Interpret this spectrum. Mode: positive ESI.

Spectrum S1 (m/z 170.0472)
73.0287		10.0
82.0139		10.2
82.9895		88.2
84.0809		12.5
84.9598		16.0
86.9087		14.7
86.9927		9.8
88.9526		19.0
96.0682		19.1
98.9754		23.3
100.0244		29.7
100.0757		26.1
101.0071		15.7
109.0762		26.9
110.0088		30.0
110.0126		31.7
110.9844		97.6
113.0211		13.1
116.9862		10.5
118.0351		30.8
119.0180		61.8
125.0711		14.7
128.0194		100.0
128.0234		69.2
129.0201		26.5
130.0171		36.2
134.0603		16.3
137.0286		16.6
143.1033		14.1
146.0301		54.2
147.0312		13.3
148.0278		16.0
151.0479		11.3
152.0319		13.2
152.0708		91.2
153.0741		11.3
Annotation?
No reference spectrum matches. No confident formula. By mass alone: 109.0762 C6H9N2+. Retention time: 14 s.

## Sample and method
Species: Homo sapiens
Mass spectrometer: Q Exactive
Study design: Untargeted metabolomics of human blood plasma, serum and stool samples from a multi-site research program.
Dataset: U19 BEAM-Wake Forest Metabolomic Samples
